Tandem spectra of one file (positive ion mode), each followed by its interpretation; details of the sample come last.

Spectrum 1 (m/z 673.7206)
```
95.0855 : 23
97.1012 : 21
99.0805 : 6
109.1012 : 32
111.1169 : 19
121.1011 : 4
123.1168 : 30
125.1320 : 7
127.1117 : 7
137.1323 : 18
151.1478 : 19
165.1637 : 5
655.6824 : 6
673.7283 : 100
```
Formula candidates: C47H93O+ (score 0.54, explains 91%). The first would be C47H92O as [M+H]+. Under C47H93O+: peaks explained: 165.1637 C12H21+, 151.1478 C11H19+, 137.1323 C10H17+, 127.1117 C8H15O+, 125.1320 C9H17+, 123.1168 C9H15+, 121.1011 C9H13+, 111.1169 C8H15+, 109.1012 C8H13+, 99.0805 C6H11O+, 97.1012 C7H13+, 95.0855 C7H11+. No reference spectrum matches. RT = 4156 s

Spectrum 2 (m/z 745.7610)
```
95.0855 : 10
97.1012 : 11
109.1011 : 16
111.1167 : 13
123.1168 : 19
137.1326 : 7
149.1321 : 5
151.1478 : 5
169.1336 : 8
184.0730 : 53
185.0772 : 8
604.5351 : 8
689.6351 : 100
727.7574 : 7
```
Fragments with one fitting formula: 149.1321 C11H17+, 137.1326 C10H17+, 123.1168 C9H15+, 111.1167 C8H15+, 109.1011 C8H13+, 97.1012 C7H13+, 95.0855 C7H11+. No formula scored well. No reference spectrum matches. RT = 4148 s

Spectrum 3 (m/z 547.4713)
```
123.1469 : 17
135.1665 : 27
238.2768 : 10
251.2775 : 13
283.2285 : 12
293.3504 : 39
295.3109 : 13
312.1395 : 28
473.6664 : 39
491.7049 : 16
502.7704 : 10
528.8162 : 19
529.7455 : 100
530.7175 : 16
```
Ion formula probably C35H63O4+. RT = 4143 s

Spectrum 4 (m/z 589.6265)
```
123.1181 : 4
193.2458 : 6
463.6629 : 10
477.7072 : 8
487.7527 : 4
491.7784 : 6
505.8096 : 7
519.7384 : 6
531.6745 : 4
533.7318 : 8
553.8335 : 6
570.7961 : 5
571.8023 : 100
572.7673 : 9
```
Likely inorganic or metal-containing ion. RT = 4144 s

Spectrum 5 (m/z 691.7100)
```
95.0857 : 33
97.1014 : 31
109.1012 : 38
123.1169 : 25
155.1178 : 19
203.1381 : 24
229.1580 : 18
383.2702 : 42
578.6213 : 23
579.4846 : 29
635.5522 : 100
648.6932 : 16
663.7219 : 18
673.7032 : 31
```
Precursor loses H2O to 673.7032. Fragments with one fitting formula: 123.1169 C9H15+, 109.1012 C8H13+, 97.1014 C7H13+, 95.0857 C7H11+. No formula scored well. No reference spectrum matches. RT = 4146 s

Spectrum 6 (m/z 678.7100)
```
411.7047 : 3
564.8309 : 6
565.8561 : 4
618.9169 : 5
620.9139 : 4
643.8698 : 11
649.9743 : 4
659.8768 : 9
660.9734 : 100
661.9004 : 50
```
Ion formula probably C45H92NO2+. A better scan would help confirm this. RT = 4146 s

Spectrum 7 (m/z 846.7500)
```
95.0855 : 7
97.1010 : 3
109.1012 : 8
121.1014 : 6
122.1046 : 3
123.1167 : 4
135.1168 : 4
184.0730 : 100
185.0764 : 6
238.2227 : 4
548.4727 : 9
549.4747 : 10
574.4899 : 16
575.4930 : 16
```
Fragments with one fitting formula: 121.1014 C9H13+, 109.1012 C8H13+, 95.0855 C7H11+. No formula scored well. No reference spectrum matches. RT = 4153 s

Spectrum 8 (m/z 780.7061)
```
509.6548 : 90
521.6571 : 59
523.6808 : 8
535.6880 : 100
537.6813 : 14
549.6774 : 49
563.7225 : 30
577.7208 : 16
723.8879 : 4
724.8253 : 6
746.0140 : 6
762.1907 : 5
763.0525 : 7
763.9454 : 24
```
The ion is C48H94NO6+. A better scan would help confirm this. RT = 4160 s

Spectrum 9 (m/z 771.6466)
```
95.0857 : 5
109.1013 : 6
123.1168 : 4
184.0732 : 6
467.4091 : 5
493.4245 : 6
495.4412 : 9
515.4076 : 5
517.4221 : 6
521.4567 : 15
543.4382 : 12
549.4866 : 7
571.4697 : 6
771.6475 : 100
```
Fragments with one fitting formula: 123.1168 C9H15+, 109.1013 C8H13+, 95.0857 C7H11+. No formula scored well. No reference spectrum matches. RT = 4136 s

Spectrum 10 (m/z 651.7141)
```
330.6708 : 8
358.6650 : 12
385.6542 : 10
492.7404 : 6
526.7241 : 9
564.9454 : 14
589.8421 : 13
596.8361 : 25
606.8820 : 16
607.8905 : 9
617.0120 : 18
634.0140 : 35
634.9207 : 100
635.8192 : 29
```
Likely inorganic or metal-containing ion. RT = 4147 s

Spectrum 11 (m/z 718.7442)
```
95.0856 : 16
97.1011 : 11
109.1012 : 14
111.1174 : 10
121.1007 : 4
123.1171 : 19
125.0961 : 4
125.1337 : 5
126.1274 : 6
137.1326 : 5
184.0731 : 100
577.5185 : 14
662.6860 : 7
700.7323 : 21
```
Precursor loses H2O to 700.7323. Fragments with one fitting formula: 137.1326 C10H17+, 126.1274 C8H16N+, 123.1171 C9H15+, 111.1174 C8H15+, 109.1012 C8H13+, 97.1011 C7H13+, 95.0856 C7H11+. No formula scored well. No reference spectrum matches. RT = 4157 s

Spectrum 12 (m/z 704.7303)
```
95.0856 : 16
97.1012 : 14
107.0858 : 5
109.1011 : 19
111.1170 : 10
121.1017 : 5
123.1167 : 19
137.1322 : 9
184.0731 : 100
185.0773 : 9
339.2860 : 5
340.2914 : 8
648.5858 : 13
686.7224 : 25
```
Precursor loses H2O to 686.7224. Fragments with one fitting formula: 137.1322 C10H17+, 123.1167 C9H15+, 111.1170 C8H15+, 109.1011 C8H13+, 97.1012 C7H13+, 95.0856 C7H11+. No formula scored well. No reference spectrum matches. RT = 4137 s

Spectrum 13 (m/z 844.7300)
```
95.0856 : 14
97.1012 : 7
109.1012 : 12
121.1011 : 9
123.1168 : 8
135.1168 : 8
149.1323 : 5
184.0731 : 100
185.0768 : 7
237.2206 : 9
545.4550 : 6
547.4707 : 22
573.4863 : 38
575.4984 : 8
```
Fragments with one fitting formula: 149.1323 C11H17+, 135.1168 C10H15+, 123.1168 C9H15+, 121.1011 C9H13+, 109.1012 C8H13+, 97.1012 C7H13+, 95.0856 C7H11+. No formula scored well. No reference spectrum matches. RT = 4149 s

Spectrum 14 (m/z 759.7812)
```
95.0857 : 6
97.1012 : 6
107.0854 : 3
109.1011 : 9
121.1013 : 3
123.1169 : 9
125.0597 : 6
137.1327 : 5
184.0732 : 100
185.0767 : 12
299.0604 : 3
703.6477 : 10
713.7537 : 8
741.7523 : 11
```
Fragments with one fitting formula: 123.1169 C9H15+, 109.1011 C8H13+, 97.1012 C7H13+, 95.0857 C7H11+. No formula scored well. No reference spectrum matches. RT = 4147 s

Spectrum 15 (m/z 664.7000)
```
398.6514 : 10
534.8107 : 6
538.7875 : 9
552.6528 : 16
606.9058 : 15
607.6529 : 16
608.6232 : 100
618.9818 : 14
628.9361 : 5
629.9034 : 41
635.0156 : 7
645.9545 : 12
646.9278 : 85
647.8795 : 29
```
Likely inorganic or metal-containing ion. RT = 4153 s

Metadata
Source: Homo sapiens
MS platform: LTQ Orbitrap Velos
Study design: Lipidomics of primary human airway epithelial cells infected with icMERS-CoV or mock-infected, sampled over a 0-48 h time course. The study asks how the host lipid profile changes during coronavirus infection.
Time: 24 h
Method: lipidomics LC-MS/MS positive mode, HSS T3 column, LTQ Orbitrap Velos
Treatment: icMERS-CoV infection
Material: primary human airway epithelial cells
Data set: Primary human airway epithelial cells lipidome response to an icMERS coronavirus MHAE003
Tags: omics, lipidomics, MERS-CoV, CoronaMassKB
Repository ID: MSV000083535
